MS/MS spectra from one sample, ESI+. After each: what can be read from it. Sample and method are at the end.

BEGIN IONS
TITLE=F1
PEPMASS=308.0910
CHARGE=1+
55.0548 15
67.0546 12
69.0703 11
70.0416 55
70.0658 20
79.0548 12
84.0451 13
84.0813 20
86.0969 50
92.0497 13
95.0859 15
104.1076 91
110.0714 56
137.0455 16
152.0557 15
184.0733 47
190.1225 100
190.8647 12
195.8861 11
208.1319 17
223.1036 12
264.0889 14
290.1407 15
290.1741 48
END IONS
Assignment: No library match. Formula: undetermined. Small ions: 104.1076 C5H14NO+, 95.0859 C7H11+, 92.0497 C6H6N+, 86.0969 C5H12N+, 84.0813 C5H10N+, 84.0451 C4H6NO+, 79.0548 C6H7+, 70.0658 C4H8N+, 69.0703 C5H9+, 67.0546 C5H7+, 55.0548 C4H7+. Often a marker: 104.1076 (choline), 84.0813 (lysine or pipecolate immonium), 70.0658 (proline immonium); isomers are possible. Retention 3.4 min.

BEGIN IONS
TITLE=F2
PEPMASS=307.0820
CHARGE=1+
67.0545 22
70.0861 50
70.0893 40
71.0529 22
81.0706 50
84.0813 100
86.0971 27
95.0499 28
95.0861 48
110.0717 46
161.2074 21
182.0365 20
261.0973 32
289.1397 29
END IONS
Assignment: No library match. Formula: undetermined. Small ions: 95.0861 C7H11+, 86.0971 C5H12N+, 84.0813 C5H10N+, 81.0706 C6H9+, 67.0545 C5H7+. Often a marker: 86.0971 (leucine or isoleucine immonium), 84.0813 (lysine or pipecolate immonium); isomers are possible. Retention 3.4 min.

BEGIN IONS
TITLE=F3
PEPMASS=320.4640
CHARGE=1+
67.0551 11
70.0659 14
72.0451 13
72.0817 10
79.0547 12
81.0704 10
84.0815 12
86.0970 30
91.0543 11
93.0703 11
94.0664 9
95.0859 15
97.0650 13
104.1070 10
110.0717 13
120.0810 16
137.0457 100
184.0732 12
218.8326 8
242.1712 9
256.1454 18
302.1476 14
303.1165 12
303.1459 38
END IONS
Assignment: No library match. Formula: undetermined. Small ions: 120.0810 C8H10N+, 104.1070 C5H14NO+, 95.0859 C7H11+, 94.0664 C6H8N+, 93.0703 C7H9+, 91.0543 C7H7+, 86.0970 C5H12N+, 84.0815 C5H10N+, 81.0704 C6H9+, 79.0547 C6H7+, 72.0817 C4H10N+, 72.0451 C3H6NO+, 70.0659 C4H8N+, 67.0551 C5H7+. Often a marker: 120.0810 (phenylalanine immonium); isomers are possible. Retention 3.4 min.

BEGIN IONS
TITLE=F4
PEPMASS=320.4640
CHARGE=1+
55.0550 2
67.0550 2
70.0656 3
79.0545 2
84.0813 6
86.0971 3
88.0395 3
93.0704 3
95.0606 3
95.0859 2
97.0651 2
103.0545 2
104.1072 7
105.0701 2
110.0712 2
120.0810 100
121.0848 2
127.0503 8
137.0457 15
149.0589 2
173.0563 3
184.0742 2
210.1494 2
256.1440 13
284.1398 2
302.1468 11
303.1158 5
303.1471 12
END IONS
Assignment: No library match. Formula: undetermined. Small ions: 120.0810 C8H10N+, 104.1072 C5H14NO+, 84.0813 C5H10N+. Often a marker: 120.0810 (phenylalanine immonium); isomers are possible. Retention 3.4 min.

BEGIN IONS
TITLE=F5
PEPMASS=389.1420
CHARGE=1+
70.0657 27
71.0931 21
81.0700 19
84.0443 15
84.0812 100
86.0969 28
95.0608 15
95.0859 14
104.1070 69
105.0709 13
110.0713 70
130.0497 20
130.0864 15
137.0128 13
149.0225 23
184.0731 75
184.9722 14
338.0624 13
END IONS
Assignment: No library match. Formula: undetermined. Small ions: 105.0709 C8H9+, 104.1070 C5H14NO+, 95.0859 C7H11+, 95.0608 C5H7N2+, 86.0969 C5H12N+, 84.0812 C5H10N+, 81.0700 C6H9+, 70.0657 C4H8N+. Often a marker: 104.1070 (choline), 84.0812 (lysine or pipecolate immonium), 70.0657 (proline immonium); isomers are possible. Retention 3.5 min.

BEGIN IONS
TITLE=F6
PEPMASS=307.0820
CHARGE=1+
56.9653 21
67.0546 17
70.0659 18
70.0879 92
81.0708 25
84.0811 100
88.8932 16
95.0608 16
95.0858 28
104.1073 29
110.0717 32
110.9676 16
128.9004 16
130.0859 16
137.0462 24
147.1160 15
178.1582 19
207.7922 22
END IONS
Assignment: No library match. Formula: undetermined. Small ions: 104.1073 C5H14NO+, 95.0858 C7H11+, 95.0608 C5H7N2+, 84.0811 C5H10N+, 81.0708 C6H9+, 70.0659 C4H8N+, 67.0546 C5H7+. Often a marker: 104.1073 (choline), 84.0811 (lysine or pipecolate immonium), 70.0659 (proline immonium); isomers are possible. Retention 3.4 min.

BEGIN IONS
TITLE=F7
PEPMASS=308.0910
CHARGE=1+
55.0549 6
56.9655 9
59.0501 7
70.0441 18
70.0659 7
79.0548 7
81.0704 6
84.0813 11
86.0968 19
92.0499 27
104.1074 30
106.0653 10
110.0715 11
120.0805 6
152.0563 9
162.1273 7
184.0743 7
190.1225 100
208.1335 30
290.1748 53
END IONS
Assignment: Best ion formula, uncertain: C17H11N5Na+. This scan alone may not settle the call. Retention 3.4 min.

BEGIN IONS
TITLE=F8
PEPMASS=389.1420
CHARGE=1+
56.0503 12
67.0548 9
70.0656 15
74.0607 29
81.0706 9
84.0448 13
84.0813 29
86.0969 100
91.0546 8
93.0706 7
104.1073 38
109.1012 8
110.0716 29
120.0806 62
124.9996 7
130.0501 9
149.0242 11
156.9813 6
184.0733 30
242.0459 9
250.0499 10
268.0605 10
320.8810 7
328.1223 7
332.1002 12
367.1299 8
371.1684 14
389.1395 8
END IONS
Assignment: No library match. Formula: undetermined. Small ions: 130.0501 C5H8NO3+, 109.1012 C8H13+, 104.1073 C5H14NO+, 93.0706 C7H9+, 91.0546 C7H7+, 86.0969 C5H12N+, 84.0813 C5H10N+, 84.0448 C4H6NO+, 81.0706 C6H9+, 74.0607 C3H8NO+, 70.0656 C4H8N+, 67.0548 C5H7+, 56.0503 C3H6N+. Often a marker: 104.1073 (choline), 84.0813 (lysine or pipecolate immonium); isomers are possible. Retention 3.5 min.

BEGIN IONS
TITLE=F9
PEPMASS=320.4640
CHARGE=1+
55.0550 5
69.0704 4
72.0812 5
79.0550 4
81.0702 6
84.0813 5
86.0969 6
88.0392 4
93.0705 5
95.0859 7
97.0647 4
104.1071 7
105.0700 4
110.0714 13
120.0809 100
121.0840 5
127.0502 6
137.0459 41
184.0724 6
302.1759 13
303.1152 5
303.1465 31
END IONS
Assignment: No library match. Formula: undetermined. Small ions: 120.0809 C8H10N+, 104.1071 C5H14NO+, 95.0859 C7H11+, 93.0705 C7H9+, 86.0969 C5H12N+, 84.0813 C5H10N+, 81.0702 C6H9+, 72.0812 C4H10N+. Often a marker: 120.0809 (phenylalanine immonium); isomers are possible. Retention 3.5 min.

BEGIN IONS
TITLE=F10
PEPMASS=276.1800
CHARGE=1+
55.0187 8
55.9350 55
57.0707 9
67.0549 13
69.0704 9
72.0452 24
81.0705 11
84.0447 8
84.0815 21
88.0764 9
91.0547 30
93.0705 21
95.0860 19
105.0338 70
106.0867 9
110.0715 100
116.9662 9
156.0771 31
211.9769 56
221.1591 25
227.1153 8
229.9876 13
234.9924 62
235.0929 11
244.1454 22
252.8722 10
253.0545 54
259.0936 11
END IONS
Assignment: Ion C13H26NO5+, likely [M+H]+ of C13H25NO5; structure open. This scan alone may not settle the call. Estimated probability 0.90. Retention 3.5 min.
Annotated peaks: 55.0187 C3H3O+; 57.0707 C4H9+; 67.0549 C5H7+; 69.0704 C5H9+; 72.0452 C3H6NO+; 81.0705 C6H9+; 84.0447 C4H6NO+; 84.0815 C5H10N+; 88.0764 C4H10NO+; 91.0547 C7H7+; 93.0705 C7H9+; 95.0860 C7H11+; 105.0338 C7H5O+; 106.0867 C4H12NO2+

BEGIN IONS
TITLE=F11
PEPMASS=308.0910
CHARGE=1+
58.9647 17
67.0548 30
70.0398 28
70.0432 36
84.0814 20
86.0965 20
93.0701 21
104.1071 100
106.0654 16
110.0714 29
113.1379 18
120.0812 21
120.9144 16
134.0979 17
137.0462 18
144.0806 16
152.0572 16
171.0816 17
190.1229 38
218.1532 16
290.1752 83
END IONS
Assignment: Best ion formula, uncertain: C17H11N5Na+. This scan alone may not settle the call. Retention 3.5 min.

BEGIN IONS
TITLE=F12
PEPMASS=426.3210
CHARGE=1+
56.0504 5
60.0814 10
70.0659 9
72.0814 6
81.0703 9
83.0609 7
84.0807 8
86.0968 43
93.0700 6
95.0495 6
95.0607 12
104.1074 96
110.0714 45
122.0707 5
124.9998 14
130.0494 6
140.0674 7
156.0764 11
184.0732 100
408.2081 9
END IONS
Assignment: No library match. Formula: undetermined. Small ions: 104.1074 C5H14NO+, 95.0607 C5H7N2+, 93.0700 C7H9+, 86.0968 C5H12N+, 84.0807 C5H10N+, 83.0609 C4H7N2+, 81.0703 C6H9+, 72.0814 C4H10N+, 70.0659 C4H8N+, 60.0814 C3H10N+, 56.0504 C3H6N+. Often a marker: 104.1074 (choline); isomers are possible. Retention 3.5 min.

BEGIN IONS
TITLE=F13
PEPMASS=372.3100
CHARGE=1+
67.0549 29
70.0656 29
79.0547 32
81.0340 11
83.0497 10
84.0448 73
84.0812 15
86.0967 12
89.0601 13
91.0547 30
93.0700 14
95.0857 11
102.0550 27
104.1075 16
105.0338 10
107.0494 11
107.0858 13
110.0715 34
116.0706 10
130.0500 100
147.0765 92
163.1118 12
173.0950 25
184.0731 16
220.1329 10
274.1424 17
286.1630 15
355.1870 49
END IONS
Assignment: Best ion formula, uncertain: C21H42NO4+. This spectrum alone may not be enough to confirm it. Estimated probability 0.71. Retention 3.5 min.
Annotated peaks: 67.0549 C5H7+; 70.0656 C4H8N+; 79.0547 C6H7+; 81.0340 C5H5O+; 83.0497 C5H7O+; 84.0448 C4H6NO+; 84.0812 C5H10N+; 86.0967 C5H12N+; 91.0547 C7H7+; 93.0700 C7H9+; 95.0857 C7H11+; 102.0550 C4H8NO2+; 104.1075 C5H14NO+; 105.0338 C7H5O+; 107.0494 C7H7O+; 107.0858 C8H11+; 116.0706 C5H10NO2+; 130.0500 C5H8NO3+; 163.1118 C11H15O+; 173.0950 C12H13O+

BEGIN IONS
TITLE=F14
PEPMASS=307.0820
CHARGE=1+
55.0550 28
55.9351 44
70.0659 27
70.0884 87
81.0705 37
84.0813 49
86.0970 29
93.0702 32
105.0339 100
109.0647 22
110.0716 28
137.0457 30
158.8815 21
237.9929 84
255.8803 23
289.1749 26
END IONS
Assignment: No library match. Formula: undetermined. Small ions: 93.0702 C7H9+, 86.0970 C5H12N+, 84.0813 C5H10N+, 81.0705 C6H9+, 70.0659 C4H8N+, 55.0550 C4H7+. Often a marker: 86.0970 (leucine or isoleucine immonium), 84.0813 (lysine or pipecolate immonium), 70.0659 (proline immonium); isomers are possible. Retention 3.5 min.

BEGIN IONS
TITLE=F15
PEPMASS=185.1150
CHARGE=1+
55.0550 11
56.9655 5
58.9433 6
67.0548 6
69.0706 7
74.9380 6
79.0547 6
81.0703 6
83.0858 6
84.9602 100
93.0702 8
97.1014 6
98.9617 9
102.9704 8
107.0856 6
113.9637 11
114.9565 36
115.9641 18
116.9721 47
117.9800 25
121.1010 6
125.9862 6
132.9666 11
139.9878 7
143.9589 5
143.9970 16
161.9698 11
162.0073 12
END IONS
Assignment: Likely inorganic or metal-containing ion. This scan alone may not settle the call. Estimated probability 0.78. Retention 3.5 min.

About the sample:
Species: Papio
Acquired on: Q Exactive
Study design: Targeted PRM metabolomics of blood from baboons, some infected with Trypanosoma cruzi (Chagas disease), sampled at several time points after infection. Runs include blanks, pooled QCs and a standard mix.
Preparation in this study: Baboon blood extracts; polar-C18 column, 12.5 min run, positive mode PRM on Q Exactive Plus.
This injection: material: blood; method: polar-C18, positive PRM, Q Exactive Plus
Title: Massive UTEP BB Pos PRM 04192019
